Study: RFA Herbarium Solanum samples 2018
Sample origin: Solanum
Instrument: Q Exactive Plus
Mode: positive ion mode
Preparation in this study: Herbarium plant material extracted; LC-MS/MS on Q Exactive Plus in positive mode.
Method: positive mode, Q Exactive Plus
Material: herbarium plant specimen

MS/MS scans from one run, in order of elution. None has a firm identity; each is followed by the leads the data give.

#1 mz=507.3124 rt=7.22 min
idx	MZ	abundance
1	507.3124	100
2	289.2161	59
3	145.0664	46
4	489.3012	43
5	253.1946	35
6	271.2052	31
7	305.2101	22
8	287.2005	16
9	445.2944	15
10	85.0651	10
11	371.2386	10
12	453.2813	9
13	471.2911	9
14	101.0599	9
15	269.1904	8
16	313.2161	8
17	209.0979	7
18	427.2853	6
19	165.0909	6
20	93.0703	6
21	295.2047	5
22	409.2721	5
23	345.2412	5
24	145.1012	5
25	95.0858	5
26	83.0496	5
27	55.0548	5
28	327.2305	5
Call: Mass differences fit H2O to 489.3012, 2 H2O to 471.2911, 3 H2O to 453.2813. By mass alone: 165.0909 C10H13O2+, 145.1012 C11H13+, 101.0599 C5H9O2+, 95.0858 C7H11+, 93.0703 C7H9+, 85.0651 C5H9O+.

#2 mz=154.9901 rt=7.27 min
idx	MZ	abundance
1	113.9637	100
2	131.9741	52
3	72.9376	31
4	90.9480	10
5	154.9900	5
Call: Likely inorganic or metal-containing ion. Estimated probability 0.80.

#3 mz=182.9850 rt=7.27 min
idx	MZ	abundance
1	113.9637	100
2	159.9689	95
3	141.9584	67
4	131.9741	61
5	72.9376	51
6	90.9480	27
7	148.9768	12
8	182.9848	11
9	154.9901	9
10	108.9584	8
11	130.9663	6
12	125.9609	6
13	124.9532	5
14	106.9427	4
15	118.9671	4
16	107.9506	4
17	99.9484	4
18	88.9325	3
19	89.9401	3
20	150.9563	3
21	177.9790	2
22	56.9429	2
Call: Likely inorganic or metal-containing ion. Estimated probability 0.80.

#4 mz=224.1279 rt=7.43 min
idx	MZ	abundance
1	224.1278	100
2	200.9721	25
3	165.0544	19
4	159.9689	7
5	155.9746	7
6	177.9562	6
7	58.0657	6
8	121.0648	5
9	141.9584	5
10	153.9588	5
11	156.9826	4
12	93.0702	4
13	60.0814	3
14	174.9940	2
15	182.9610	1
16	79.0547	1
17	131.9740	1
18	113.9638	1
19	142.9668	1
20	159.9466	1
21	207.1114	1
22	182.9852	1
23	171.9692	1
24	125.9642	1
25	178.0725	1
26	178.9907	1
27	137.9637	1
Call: Ion formula probably C12H18NO3+.

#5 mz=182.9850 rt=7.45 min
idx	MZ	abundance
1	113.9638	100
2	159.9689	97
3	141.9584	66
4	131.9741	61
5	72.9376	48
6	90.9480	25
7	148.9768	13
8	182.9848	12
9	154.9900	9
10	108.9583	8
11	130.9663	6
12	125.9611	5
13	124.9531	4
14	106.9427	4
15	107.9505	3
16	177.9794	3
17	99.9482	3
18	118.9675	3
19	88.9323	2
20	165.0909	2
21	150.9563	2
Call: Likely inorganic or metal-containing ion. Estimated probability 0.80.

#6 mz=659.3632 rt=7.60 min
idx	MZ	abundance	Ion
1	383.2422	100	C21H35O6+
2	311.2000	32	C21H27O2+
3	329.2105	25	C21H29O3+
4	287.2001	18	C19H27O2+
5	293.1894	16	C21H25O+
6	269.1901	13	C19H25O+
7	347.2217	13	C21H31O4+
8	283.2046	7	C20H27O+
9	271.1682	7	C18H23O2+
10	365.2305	6
11	85.0651	5	C5H9O+
12	479.3010	5	C27H43O7+ loss of C6H12O6
13	462.2927	4
14	251.1791	4	C19H23+
15	285.1847	4
16	115.0753	4
17	209.1319	3
18	107.0853	2
19	267.1734	2
20	461.2940	2
21	173.0957	2
Call: C33H55O13+; most likely C33H54O13 as [M+H]+. No structure assigned. Class: Steroids and steroid derivatives. A better scan would help confirm this. Estimated probability 0.83.

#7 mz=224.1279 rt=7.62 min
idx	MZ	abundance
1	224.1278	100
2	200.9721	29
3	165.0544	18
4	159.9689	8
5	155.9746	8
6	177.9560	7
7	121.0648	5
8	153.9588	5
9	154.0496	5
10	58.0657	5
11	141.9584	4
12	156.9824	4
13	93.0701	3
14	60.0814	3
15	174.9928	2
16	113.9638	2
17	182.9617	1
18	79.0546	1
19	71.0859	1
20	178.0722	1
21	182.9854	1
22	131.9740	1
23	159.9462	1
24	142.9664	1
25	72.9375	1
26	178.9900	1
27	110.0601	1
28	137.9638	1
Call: Ion formula probably C12H18NO3+.

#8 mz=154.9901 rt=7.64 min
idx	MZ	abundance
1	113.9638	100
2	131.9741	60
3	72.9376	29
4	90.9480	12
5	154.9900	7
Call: Likely inorganic or metal-containing ion. Estimated probability 0.80.

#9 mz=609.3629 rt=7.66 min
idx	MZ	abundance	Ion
1	609.3640	100	C33H53O10+ (precursor)
2	447.3096	97	C27H43O5+ loss of C6H10O5
3	429.2981	57
4	305.2105	47	C19H29O3+
5	287.1997	39	C19H27O2+
6	411.2881	28	C27H39O3+ loss of C6H14O7
7	269.1896	25	C19H25O+
8	431.3150	25	C27H43O4+ loss of C6H10O6
9	85.0289	24	C4H5O2+
10	181.1221	22	C11H17O2+
11	251.1788	16	C19H23+
12	163.1118	16	C11H15O+
13	393.2786	16
14	167.1067	13	C10H15O2+
15	389.2682	12	C24H37O4+
16	85.0652	11	C5H9O+
17	127.0392	11	C6H7O3+
18	285.1845	9	C19H25O2+
19	267.1735	8	C19H23O+
20	591.3538	8	C33H51O9+ loss of H2O
21	109.0648	8	C7H9O+
22	445.2944	7	C27H41O5+ loss of C6H12O5
23	69.0341	7	C4H5O+
24	99.0807	6	C6H11O+
25	375.2696	6
26	165.0914	5	C10H13O2+
27	69.0703	5	C5H9+
28	413.3017	5
Call: C33H53O10+; most likely C33H52O10 as [M+H]+. No structure assigned. Class: Steroids and steroid derivatives. Estimated probability 0.79.

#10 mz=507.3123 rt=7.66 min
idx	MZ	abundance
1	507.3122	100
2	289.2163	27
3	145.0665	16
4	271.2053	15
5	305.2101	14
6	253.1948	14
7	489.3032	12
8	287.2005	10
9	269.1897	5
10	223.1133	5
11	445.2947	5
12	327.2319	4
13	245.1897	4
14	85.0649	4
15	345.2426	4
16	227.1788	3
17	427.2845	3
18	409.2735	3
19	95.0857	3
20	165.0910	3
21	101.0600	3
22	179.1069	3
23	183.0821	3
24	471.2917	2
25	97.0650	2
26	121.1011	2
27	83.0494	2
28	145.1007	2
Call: By mass alone: 165.0910 C10H13O2+, 145.1007 C11H13+, 121.1011 C9H13+, 101.0600 C5H9O2+, 97.0650 C6H9O+, 95.0857 C7H11+, 85.0649 C5H9O+, 83.0494 C5H7O+.

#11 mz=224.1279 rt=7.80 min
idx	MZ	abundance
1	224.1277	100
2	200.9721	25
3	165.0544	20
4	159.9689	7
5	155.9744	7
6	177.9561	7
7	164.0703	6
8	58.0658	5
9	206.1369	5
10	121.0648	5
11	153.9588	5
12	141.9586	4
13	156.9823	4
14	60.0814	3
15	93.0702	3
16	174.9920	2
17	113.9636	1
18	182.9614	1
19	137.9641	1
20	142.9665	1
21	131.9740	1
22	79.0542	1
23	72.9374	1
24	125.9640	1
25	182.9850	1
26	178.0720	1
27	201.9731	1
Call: Ion formula probably C12H18NO3+.

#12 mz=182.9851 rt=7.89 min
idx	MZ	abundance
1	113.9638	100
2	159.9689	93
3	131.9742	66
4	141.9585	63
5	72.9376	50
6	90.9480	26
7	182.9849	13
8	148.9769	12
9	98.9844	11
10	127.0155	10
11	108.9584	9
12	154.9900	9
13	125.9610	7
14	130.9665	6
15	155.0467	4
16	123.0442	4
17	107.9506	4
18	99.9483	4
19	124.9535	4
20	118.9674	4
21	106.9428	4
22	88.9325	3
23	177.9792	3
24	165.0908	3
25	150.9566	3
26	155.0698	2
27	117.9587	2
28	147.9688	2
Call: Likely inorganic or metal-containing ion. Estimated probability 0.80.

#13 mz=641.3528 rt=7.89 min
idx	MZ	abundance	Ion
1	461.2890	100	C27H41O6+ loss of C6H12O6
2	479.2995	36	C27H43O7+ loss of C6H10O5
3	165.0907	31	C10H13O2+
4	425.2679	25
5	443.2780	13	C27H39O5+ loss of C6H14O7
6	285.1839	7	C19H25O2+
7	407.2566	4
8	267.1734	3
9	179.1069	2
Call: C33H53O12+; most likely C33H52O12 as [M+H]+. No structure assigned. Class: Steroids and steroid derivatives. Estimated probability 0.87.

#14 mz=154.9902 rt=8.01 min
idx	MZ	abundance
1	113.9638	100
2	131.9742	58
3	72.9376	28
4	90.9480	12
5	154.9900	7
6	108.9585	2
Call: Likely inorganic or metal-containing ion. Estimated probability 0.80.

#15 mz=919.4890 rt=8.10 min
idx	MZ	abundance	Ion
1	611.3780	100	C33H55O10+
2	449.3257	92	C27H45O5+
3	287.2003	85	C19H27O2+
4	431.3153	53	C27H43O4+
5	305.2102	51	C19H29O3+
6	269.1893	37	C19H25O+
7	85.0287	33	C4H5O2+
8	919.4849	24	C45H75O19+ (precursor)
9	757.4258	20
10	413.3038	15	C27H41O3+
11	467.2631	13	C25H39O8+
12	129.0545	11	C6H9O3+
13	71.0496	11	C4H7O+
14	167.1061	9	C10H15O2+
15	317.2477	9	C21H33O2+
16	115.0758	9	C6H11O2+
17	109.0651	9	C7H9O+
18	595.3835	8	C33H55O9+
19	69.0702	7	C5H9+
20	251.1796	6	C19H23+
21	395.2934	6	C27H39O2+
22	299.2369	6	C21H31O+
23	281.2278	6
24	145.0487	5	C6H9O4+
25	773.4229	5
26	121.1010	5	C9H13+
27	593.3730	4
28	111.0442	4
Call: Tentatively CC1CCC2(OC1)OC1CC3C4CC(O)C5(O)CC(OC6OC(CO)C(O)C(OC7OC(CO)C(O)C(O)C7O)C6OC6OC(C)C(O)C(O)C6O)CCC5(C)C4CCC3(C)C1C2C or a related isomer (C45H74O19, [M+H]+). Estimated probability 0.50.

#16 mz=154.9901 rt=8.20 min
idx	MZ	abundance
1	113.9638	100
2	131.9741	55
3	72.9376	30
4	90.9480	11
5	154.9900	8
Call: Likely inorganic or metal-containing ion. Estimated probability 0.80.

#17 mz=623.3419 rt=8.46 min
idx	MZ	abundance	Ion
1	443.2784	100	C27H39O5+ loss of C6H12O6
2	461.2889	38	C27H41O6+ loss of C6H10O5
3	165.0908	16	C10H13O2+
4	623.3449	4	C33H51O11+ (precursor)
5	425.2664	4
6	407.2565	3
7	317.1743	2
Call: C33H51O11+; most likely C33H50O11 as [M+H]+. No structure assigned. Class: Steroids and steroid derivatives. Estimated probability 0.84.

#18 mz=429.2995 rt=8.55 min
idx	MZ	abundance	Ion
1	85.0652	100	C5H9O+
2	412.2916	47
3	167.1064	32	C10H15O2+
4	288.2037	21
5	168.1097	19
6	86.0685	18
7	270.1938	17
8	109.0649	15	C7H9O+
9	228.1819	14
10	163.1115	13	C11H15O+
11	394.2838	12
12	227.1801	11	C17H23+
13	149.0956	10	C10H13O+
14	67.0548	9	C5H7+
15	287.2000	9	C19H27O2+ loss of C8H14O2
16	246.1924	8
17	164.1148	7
18	111.0803	7	C7H11O+
19	182.1258	7
20	95.0862	6	C7H11+
21	181.1223	6	C11H17O2+
22	57.0704	6	C4H9+
23	286.1871	6
24	145.1018	5	C11H13+
Call: Ion formula probably C27H41O4+. Estimated probability 0.89.

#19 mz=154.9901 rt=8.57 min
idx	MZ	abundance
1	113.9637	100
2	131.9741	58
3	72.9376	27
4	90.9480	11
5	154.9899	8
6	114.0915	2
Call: Likely inorganic or metal-containing ion. Estimated probability 0.80.
